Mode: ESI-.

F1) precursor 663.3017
191.056  100 = C7H11O6-
453.228  36 = C27H33O6-
471.238  34
409.238  18
85.029  13 = C4H5O2-
427.249  10 = C26H35O5-
93.035  6 = C6H5O-
255.139  6 = C17H19O2-
271.134  5 = C17H19O3-
209.060  5 = C14H9O2-
472.243  5
454.231  5
663.302  5 = C34H47O13- precursor
391.228  4 = C26H31O3-
223.076  4 = C15H11O2-
299.129  4 = C18H19O4-
445.258  4
192.060  4
Call: Ion formula probably C34H47O13-. (p = 0.78). Energy setting: 27.5.

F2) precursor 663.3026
191.056  100 = C7H11O6-
471.239  13 = C27H35O7- (C7H12O6 lost)
353.088  10 = C16H17O9-
135.045  8 = C8H7O2-
85.030  8 = C4H5O2-
161.024  7 = C9H5O3-
96.960  4
93.035  4 = C6H5O-
59.014  4 = C2H3O2-
179.035  4
192.059  4
501.324  3
271.134  3
133.029  3
127.040  2
173.045  2
427.248  2
201.113  2
Call: Likely formula C34H48O13 ([M-H]-, ion C34H47O13-). (p = 0.77). Energy setting: 27.5.

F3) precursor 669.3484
209.118  100 = C12H17O3-
223.134  88 = C13H19O3-
227.129  17 = C12H19O4-
253.093  10 = C9H17O8-
195.139  9 = C12H19O2-
459.224  9 = C22H35O10-
205.123  9 = C13H17O2-
59.014  6 = C2H3O2-
210.122  5
224.137  5
83.050  5 = C5H7O-
71.014  4 = C3H3O2-
235.082  4 = C9H15O7-
163.113  4 = C11H15O-
101.024  4
179.144  3
171.102  3
261.149  3
Call: Ion formula probably C34H53O13-. (p = 0.56). Energy setting: 27.5.

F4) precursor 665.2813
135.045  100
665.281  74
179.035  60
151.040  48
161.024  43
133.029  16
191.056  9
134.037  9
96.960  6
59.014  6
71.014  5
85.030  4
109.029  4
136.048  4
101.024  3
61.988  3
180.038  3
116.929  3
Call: By mass alone: 151.040 C8H7O3-, 71.014 C3H3O2-, 59.014 C2H3O2-. Formula: undetermined. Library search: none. Energy setting: 27.5.

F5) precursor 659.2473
121.030  100 = C7H5O2-
659.239  14
623.271  12 = C31H43O13- (HCl lost)
501.235  10 = C24H37O11- (C7H7ClO2 lost)
137.024  7 = C7H5O3-
96.960  5
191.056  4 = C7H11O6-
122.033  4
93.034  3
161.024  3
621.254  2
624.272  2
59.014  2
71.014  1
502.237  1
61.988  1
85.029  1
133.029  1
Call: Ion formula probably C31H44ClO13-. (p = 0.63). Energy setting: 27.5.

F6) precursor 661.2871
341.066  100
189.019  50
217.014  28
629.261  23 = C33H41O12- (CH4O lost)
177.019  20 = C9H5O4-
96.960  14
538.219  13
553.246  12 = C31H37O9- (C3H8O4 lost)
285.124  11
109.029  10 = C6H5O2-
219.029  10 = C11H7O5-
123.045  10 = C7H7O2-
597.234  9 = C32H37O11- (C2H8O2 lost)
342.070  9
307.109  9
231.030  8 = C12H7O5-
191.035  8 = C10H7O4-
190.027  8
Call: Ion formula probably C34H45O13-. (p = 0.59). Energy setting: 27.5.

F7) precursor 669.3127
121.030  100 = C7H5O2-
161.024  5 = C9H5O3-
122.033  3
191.056  3
61.988  3
209.118  3
96.960  2
669.316  2 = C33H49O14- precursor
59.014  2
71.014  2
135.045  1
477.082  1
223.098  1
133.030  1
225.113  1
85.030  1
93.035  1
179.035  1
Call: Ion formula probably C33H49O14-. (p = 0.70). Energy setting: 27.5.

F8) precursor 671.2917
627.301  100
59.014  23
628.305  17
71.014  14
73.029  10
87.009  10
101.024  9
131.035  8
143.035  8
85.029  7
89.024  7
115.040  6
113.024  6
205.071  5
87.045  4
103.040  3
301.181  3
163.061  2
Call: By mass alone: 115.040 C5H7O3-, 113.024 C5H5O3-, 101.024 C4H5O3-, 89.024 C3H5O3-, 87.009 C3H3O3-, 85.029 C4H5O2-, 73.029 C3H5O2-, 71.014 C3H3O2-, 59.014 C2H3O2-. Ranked ion formulas (unconfirmed): C25H52O18P- (93% of fragment height). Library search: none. Energy setting: 27.5.

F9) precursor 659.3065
161.024  100 = C9H5O3-
659.307  74 = C35H47O12- precursor
133.029  30 = C8H5O2-
96.960  19
135.045  10 = C8H7O2-
61.988  8
191.056  7 = C7H11O6-
179.035  7 = C9H7O4-
162.028  4
93.035  3
59.014  3
137.025  3
71.014  3
85.029  2
173.046  2
641.299  2
132.022  1
101.025  1
Call: Likely formula C35H48O12 ([M-H]-, ion C35H47O12-). (p = 0.80). Energy setting: 27.5.

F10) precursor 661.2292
341.066  100 = C18H13O7-
189.019  45
217.014  26
629.260  18
177.019  18 = C9H5O4-
96.960  13
109.030  10 = C6H5O2-
123.045  9 = C7H7O2-
538.220  9
285.124  9
219.030  9 = C11H7O5-
553.246  9
191.035  9 = C10H7O4-
342.069  8
231.030  8 = C12H7O5-
597.236  8
216.006  7
307.108  7
Call: Ion formula probably C36H37O12-. (p = 0.76). Energy setting: 27.5.

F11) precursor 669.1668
315.072  100 = C13H15O9-
168.006  49 = C7H4O5-•
125.024  31 = C6H5O3-
149.996  16
124.017  9
169.014  8 = C7H5O5-
191.056  8 = C7H11O6-
316.075  7
297.061  3
96.960  3
93.035  2
369.082  2
123.009  2
151.003  2
173.046  2
133.029  1
351.071  1
69.035  1
Call: Likely formula C29H34O18 ([M-H]-, ion C29H33O18-). (p = 0.79). Energy setting: 27.5.

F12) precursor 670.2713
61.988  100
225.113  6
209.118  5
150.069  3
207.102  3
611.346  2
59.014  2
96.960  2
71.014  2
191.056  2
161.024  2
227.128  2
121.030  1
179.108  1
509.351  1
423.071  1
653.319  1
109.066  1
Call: Ranked ion formulas (unconfirmed): C31H44NO15- (79% of fragment height). If C31H44NO15-: fragment formulas: 225.113 C12H17O4-, 209.118 C12H17O3-. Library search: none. Energy setting: 27.5.

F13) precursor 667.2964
121.029  100 = C7H5O2-
96.960  11
122.033  3
61.988  2
191.056  2
59.014  2
607.275  2
71.014  1
Call: Ion formula probably C33H47O14-. (p = 0.51). Energy setting: 27.5.

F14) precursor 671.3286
209.118  100 = C12H17O3-
207.102  59 = C12H15O3-
225.113  45 = C12H17O4-
671.327  36 = C33H51O14- precursor
109.066  19 = C7H9O-
163.113  16 = C11H15O-
653.316  14
227.129  14 = C12H19O4-
461.202  13 = C21H33O11-
635.306  11
253.092  11 = C9H17O8-
59.014  10 = C2H3O2-
71.014  8 = C3H3O2-
83.050  8 = C5H7O-
210.121  6
97.029  6 = C5H5O2-
101.024  5 = C4H5O3-
171.103  5 = C9H15O3-
Call: Likely formula C33H52O14 ([M-H]-, ion C33H51O14-). (p = 0.81). Energy setting: 27.5.

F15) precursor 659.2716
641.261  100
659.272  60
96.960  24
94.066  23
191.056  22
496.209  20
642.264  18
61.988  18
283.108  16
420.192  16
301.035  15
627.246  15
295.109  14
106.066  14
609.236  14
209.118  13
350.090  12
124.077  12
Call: Neutral losses: H2O to 641.261, CH4O to 627.246. Ranked ion formulas (unconfirmed): C33H41F2N4O6S- (95% of fragment height). If C33H41F2N4O6S-: fragment formulas: 641.261 C33H39F2N4O5S-, 627.246 C32H37F2N4O5S-, 609.236 C32H35F2N4O4S-, 124.077 C7H10NO-, 106.066 C7H8N-, 96.960 HO4S-, 94.066 C6H8N-. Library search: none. Energy setting: 27.5.

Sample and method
Organism listed for the study: Coffea arabica
Acquired on: Q Exactive
Title: Reference metabolome of Coffea arabica, several tissues, redundant spectra removed
